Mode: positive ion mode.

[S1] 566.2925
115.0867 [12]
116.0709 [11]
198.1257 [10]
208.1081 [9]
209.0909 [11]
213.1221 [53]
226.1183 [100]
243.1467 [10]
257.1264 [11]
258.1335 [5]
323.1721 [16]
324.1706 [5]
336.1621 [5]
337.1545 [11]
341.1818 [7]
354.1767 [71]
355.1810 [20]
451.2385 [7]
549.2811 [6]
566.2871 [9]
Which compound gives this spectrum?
Small ions: 116.0709 C5H10NO2+, 115.0867 C5H11N2O+. No confident formula. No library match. Retention 1.7 min.

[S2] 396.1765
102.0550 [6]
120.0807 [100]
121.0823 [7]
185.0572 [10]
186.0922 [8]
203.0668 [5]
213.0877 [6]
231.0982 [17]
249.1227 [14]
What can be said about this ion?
Tentatively Phe-Glu-Thr, CC(O)C(NC(=O)C(CCC(=O)O)NC(=O)C(N)Cc1ccccc1)C(=O)O or a related isomer (C18H25N3O7, [M+H]+). Estimated probability 0.52. Retention 3.1 min.
Peak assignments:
- 249.1227: C13H17N2O3+
- 231.0982: C9H15N2O5+
- 203.0668: C7H11N2O5+
- 120.0807: C8H10N+
- 102.0550: C4H8NO2+
Candidates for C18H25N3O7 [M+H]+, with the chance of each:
- 40% Phe-Glu-Thr, CC(O)C(NC(=O)C(CCC(=O)O)NC(=O)C(N)Cc1ccccc1)C(=O)O
- 20% Glu-Phe-Thr, CC(O)C(NC(=O)C(Cc1ccccc1)NC(=O)C(N)CCC(=O)O)C(=O)O
- 40% not listed

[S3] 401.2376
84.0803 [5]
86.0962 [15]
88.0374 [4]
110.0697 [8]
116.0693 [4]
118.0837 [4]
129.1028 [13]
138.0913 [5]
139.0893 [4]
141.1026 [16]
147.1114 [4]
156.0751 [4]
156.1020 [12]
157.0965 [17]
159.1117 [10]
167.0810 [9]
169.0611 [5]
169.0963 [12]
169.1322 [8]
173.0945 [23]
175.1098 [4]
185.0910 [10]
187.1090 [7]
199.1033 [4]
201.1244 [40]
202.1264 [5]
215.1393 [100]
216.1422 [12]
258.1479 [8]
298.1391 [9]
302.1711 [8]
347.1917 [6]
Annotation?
Ion C18H33N4O6+, likely [M+H]+ of C18H32N4O6; structure open. A better scan would help confirm this. Estimated probability 0.86. Retention 3.2 min.
Peak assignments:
- 347.1917: C14H27N4O6+
- 302.1711: C13H24N3O5+
- 298.1391: C13H20N3O5+
- 258.1479: C16H20NO2+
- 215.1393: C10H19N2O3+
- 199.1033: C4H15N4O5+
- 185.0910: C8H13N2O3+
- 173.0945: C10H11N3+•
- 169.0963: C8H13N2O2+
- 169.0611: C7H9N2O3+
- 167.0810: C8H11N2O2+
- 159.1117: C7H15N2O2+
- 157.0965: C7H13N2O2+
- 156.1020: C8H14NO2+
- 141.1026: C7H13N2O+
- 138.0913: C8H12NO+
- 129.1028: C6H13N2O+
- 86.0962: C5H12N+
- 84.0803: C5H10N+
Candidates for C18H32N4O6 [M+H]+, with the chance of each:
- 9% CC(C)C(N)C(=O)NC(CO)C(=O)N1CCCC1C(=O)NC(C(=O)O)C(C)C (in silico)
- 6% CC(C)C(NC(=O)C1CCCN1C(=O)C(NC(=O)C(N)CO)C(C)C)C(=O)O (in silico)
- 85% not listed

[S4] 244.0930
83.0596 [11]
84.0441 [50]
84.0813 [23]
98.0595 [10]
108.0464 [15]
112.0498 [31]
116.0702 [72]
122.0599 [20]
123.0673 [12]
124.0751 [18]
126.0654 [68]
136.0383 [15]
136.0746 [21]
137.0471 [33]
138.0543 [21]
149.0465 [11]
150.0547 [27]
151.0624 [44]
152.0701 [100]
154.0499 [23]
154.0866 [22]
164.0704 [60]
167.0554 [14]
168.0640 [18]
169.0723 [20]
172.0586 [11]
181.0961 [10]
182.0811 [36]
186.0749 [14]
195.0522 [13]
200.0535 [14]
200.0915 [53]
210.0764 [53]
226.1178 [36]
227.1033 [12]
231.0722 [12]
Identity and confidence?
Best ion formula, uncertain: C9H14N3O5+. Estimated probability 0.66. Retention 0.8 min.
Peak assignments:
- 186.0749: C8H12NO4+
- 169.0723: C8H11NO3+•
- 154.0866: C8H12NO2+
- 154.0499: C7H8NO3+
- 152.0701: C8H10NO2+
- 151.0624: C8H9NO2+•
- 150.0547: C8H8NO2+
- 149.0465: C8H7NO2+•
- 138.0543: C7H8NO2+
- 137.0471: C7H7NO2+•
- 136.0746: C8H10NO+
- 136.0383: C7H6NO2+
- 126.0654: C5H8N3O+
- 124.0751: C7H10NO+
- 123.0673: C7H9NO+•
- 122.0599: C7H8NO+
- 116.0702: C5H10NO2+
- 112.0498: C4H6N3O+
- 98.0595: C5H8NO+
- 84.0813: C5H10N+
- 84.0441: C4H6NO+
- 83.0596: C4H7N2+

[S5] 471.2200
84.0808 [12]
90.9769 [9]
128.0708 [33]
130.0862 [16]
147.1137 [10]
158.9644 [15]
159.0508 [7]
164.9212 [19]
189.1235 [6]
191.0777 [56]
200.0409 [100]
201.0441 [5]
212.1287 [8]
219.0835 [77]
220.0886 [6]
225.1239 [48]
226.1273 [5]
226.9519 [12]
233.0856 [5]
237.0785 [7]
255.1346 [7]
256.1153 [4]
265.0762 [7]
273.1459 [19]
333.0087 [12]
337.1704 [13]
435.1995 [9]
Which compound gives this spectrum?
Best ion formula, uncertain: C18H35N2O12+. A better scan would help confirm this. Retention 0.6 min.

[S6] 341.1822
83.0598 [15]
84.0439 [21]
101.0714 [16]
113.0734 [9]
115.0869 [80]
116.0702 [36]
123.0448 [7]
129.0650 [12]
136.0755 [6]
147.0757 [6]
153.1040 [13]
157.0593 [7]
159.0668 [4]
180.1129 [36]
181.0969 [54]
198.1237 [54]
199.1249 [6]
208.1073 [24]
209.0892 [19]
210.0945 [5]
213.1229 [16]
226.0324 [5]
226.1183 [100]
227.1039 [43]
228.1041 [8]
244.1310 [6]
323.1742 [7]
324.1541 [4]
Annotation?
[M+H]+ of C15H24N4O5; probably Pro-Gln-Pro, NC(=O)CCC(NC(=O)C1CCCN1)C(=O)N1CCCC1C(=O)O or a near isomer. Estimated probability 0.76. Retention 1.0 min.
Peak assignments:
- 324.1541: C15H22N3O5+
- 226.1183: C10H16N3O3+
- 213.1229: C10H17N2O3+
- 208.1073: C10H14N3O2+
- 198.1237: C9H16N3O2+
- 181.0969: C9H13N2O2+
- 180.1129: C9H14N3O+
- 159.0668: C8H7N4+
- 147.0757: C5H11N2O3+
- 136.0755: C8H10NO+
- 129.0650: C5H9N2O2+
- 123.0448: C7H7O2+
- 116.0702: C5H10NO2+
- 115.0869: C5H11N2O+
- 101.0714: C4H9N2O+
- 84.0439: C4H6NO+
- 83.0598: C4H7N2+
Candidates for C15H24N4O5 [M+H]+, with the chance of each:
- 76% Pro-Gln-Pro, NC(=O)CCC(NC(=O)C1CCCN1)C(=O)N1CCCC1C(=O)O
- 24% not listed

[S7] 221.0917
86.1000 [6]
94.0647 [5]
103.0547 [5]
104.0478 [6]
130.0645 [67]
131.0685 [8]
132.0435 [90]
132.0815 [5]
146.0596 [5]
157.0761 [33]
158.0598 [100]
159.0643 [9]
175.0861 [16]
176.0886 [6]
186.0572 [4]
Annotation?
[M+H]+ of C11H12N2O3; best candidate, uncertain: Oxindolylalanine, NC(CC1C(=O)Nc2ccccc21)C(=O)O. Estimated probability 0.55. Retention 1.6 min.
Peak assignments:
- 175.0861: C10H11N2O+
- 158.0598: C10H8NO+
- 157.0761: C10H9N2+
- 146.0596: C9H8NO+
- 132.0815: C9H10N+
- 132.0435: C8H6NO+
- 130.0645: C9H8N+
- 103.0547: C8H7+
- 94.0647: C6H8N+
Candidates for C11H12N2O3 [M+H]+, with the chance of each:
- 55% Oxindolylalanine, NC(CC1C(=O)Nc2ccccc21)C(=O)O
- 6% O=C(O)C1CC2c3ccccc3NOC2N1
- 5% O=C(O)C1CC2(O)c3ccccc3NC2N1
- 34% not listed

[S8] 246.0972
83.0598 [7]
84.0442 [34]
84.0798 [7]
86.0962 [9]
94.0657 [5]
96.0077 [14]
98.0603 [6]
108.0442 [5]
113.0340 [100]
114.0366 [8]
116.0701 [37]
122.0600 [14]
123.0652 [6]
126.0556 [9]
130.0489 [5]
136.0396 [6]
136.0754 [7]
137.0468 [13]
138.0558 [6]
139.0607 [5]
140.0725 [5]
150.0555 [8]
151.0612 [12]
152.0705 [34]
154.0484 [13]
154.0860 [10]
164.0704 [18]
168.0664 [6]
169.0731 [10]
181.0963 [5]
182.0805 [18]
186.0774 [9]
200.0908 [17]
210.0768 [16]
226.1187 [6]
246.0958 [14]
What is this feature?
Composition C10H16NO6+; not identified further. Estimated probability 1.00. Retention 0.9 min.
Peak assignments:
- 246.0958: C10H16NO6+ (precursor)
- 210.0768: C10H12NO4+
- 200.0908: C9H14NO4+
- 182.0805: C9H12NO3+
- 164.0704: C9H10NO2+
- 154.0860: C8H12NO2+
- 152.0705: C8H10NO2+
- 150.0555: C8H8NO2+
- 139.0607: C4H11O5+
- 137.0468: C7H7NO2+•
- 136.0754: C8H10NO+
- 136.0396: C7H6NO2+
- 130.0489: C5H8NO3+
- 126.0556: C6H8NO2+
- 122.0600: C7H8NO+
- 116.0701: C5H10NO2+
- 108.0442: C6H6NO+
- 98.0603: C5H8NO+
- 96.0077: C4H2NO2+
- 94.0657: C6H8N+
- 86.0962: C5H12N+
- 84.0798: C5H10N+
- 84.0442: C4H6NO+

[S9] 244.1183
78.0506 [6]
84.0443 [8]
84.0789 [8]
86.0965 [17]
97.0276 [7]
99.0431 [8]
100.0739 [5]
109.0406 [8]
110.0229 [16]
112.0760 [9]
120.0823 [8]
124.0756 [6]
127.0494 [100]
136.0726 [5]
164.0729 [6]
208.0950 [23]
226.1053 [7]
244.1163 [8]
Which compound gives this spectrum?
Small ions: 124.0756 C7H10NO+, 112.0760 C6H10NO+, 110.0229 C5H4NO2+, 86.0965 C5H12N+, 84.0443 C4H6NO+. Often a marker: 86.0965 (leucine or isoleucine immonium); isomers are possible. No confident formula. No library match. Retention 1.4 min.

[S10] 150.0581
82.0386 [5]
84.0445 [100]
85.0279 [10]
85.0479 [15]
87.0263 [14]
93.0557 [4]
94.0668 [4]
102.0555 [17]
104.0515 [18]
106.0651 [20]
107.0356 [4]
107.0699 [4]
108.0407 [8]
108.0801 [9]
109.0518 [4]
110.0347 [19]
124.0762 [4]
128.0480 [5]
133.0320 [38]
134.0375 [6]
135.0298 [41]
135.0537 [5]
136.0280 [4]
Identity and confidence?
Composition C5H12NO2S+; not identified further. A better scan would help confirm this. Estimated probability 0.93. Retention 0.7 min.
Peak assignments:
- 133.0320: C5H9O2S+
- 102.0555: C4H8NO2+
- 87.0263: C4H7S+
- 85.0279: C4H5O2+
- 84.0445: C4H6NO+

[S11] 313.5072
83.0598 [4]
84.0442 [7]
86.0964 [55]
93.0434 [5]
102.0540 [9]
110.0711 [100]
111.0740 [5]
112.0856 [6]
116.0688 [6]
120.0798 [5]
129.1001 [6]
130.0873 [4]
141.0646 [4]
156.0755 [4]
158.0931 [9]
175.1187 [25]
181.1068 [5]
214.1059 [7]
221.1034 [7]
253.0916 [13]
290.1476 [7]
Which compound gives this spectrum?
Small ions: 110.0711 C5H8N3+, 86.0964 C5H12N+, 84.0442 C4H6NO+. Often a marker: 110.0711 (histidine immonium), 86.0964 (leucine or isoleucine immonium); isomers are possible. No confident formula. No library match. Retention 3.2 min.

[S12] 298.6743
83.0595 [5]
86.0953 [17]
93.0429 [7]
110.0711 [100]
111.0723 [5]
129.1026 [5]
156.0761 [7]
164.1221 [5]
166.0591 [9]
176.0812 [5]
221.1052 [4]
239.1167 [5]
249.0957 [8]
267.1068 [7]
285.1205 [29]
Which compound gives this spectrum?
No confident formula. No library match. Retention 3.2 min.

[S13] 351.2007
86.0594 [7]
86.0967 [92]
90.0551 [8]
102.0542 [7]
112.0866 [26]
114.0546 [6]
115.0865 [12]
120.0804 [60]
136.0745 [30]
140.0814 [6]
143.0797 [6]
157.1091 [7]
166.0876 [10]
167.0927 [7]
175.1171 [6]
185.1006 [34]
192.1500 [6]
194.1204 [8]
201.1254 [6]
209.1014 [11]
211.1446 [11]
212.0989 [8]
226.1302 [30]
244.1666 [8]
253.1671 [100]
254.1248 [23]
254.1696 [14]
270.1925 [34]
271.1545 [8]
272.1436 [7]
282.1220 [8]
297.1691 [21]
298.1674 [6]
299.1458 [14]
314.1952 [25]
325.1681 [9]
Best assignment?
Precursor loses 3 H2O to 297.1691. Small ions: 167.0927 C7H11N4O+, 140.0814 C6H10N3O+, 120.0804 C8H10N+, 115.0865 C5H11N2O+, 114.0546 C5H8NO2+, 112.0866 C5H10N3+, 102.0542 C4H8NO2+, 90.0551 C3H8NO2+, 86.0967 C5H12N+, 86.0594 C4H8NO+. Often a marker: 120.0804 (phenylalanine immonium), 86.0967 (leucine or isoleucine immonium); isomers are possible. No confident formula. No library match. Retention 3.1 min.

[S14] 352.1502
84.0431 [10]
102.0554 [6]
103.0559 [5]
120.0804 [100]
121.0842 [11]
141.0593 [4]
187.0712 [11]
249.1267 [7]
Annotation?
[M+H]+ of C16H21N3O6; probably Phe-Glu-Gly, NC(Cc1ccccc1)C(=O)NC(CCC(=O)O)C(=O)NCC(=O)O or a near isomer. Estimated probability 0.76. Retention 1.7 min.
Peak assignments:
- 187.0712: C7H11N2O4+
- 120.0804: C8H10N+
- 102.0554: C4H8NO2+
Candidates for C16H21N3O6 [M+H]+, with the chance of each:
- 76% Phe-Glu-Gly, NC(Cc1ccccc1)C(=O)NC(CCC(=O)O)C(=O)NCC(=O)O
- 24% not listed

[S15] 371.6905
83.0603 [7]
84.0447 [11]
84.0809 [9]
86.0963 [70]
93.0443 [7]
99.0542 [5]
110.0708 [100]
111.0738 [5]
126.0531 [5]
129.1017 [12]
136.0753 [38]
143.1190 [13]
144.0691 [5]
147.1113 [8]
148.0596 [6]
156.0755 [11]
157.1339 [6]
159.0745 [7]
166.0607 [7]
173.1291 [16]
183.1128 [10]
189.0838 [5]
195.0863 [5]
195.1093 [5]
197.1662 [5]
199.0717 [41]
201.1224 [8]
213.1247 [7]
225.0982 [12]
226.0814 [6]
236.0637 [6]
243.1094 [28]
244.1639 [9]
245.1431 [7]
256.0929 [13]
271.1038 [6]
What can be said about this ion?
Small ions: 157.1339 C8H17N2O+, 136.0753 C8H10NO+, 110.0708 C5H8N3+, 93.0443 C5H5N2+, 86.0963 C5H12N+, 84.0809 C5H10N+, 84.0447 C4H6NO+, 83.0603 C4H7N2+. Often a marker: 136.0753 (tyrosine immonium), 110.0708 (histidine immonium), 86.0963 (leucine or isoleucine immonium); isomers are possible. No confident formula. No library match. Retention 3.3 min.

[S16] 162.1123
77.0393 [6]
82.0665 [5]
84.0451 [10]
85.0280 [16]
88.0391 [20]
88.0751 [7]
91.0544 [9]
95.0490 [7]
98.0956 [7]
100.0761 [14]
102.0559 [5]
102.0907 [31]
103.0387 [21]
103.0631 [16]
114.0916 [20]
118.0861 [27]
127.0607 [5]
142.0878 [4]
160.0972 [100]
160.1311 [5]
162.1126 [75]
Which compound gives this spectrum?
Composition C7H16NO3+; not identified further. Estimated probability 1.00. Retention 0.6 min.
Peak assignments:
- 162.1126: C7H16NO3+ (precursor)
- 118.0861: C5H12NO2+
- 114.0916: C6H12NO+
- 103.0387: C4H7O3+
- 102.0907: C5H12NO+
- 100.0761: C5H10NO+
- 98.0956: C6H12N+
- 95.0490: C6H7O+
- 91.0544: C7H7+
- 88.0751: C4H10NO+
- 88.0391: C3H6NO2+
- 85.0280: C4H5O2+
- 84.0451: C4H6NO+
- 77.0393: C6H5+

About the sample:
Organism or sample type: Kyphosus
Acquired on: maXis
Preparation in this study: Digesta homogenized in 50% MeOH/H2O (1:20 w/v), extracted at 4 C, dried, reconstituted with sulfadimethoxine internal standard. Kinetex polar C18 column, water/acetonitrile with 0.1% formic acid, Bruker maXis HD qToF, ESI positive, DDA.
Sample metadata: method: polar C18, ESI positive, DDA, maXis HD; material: gut digesta; extract: 50% MeOH/H2O; gut section: midgut 1
Dataset: Fishgut Samples from Kona June 2019
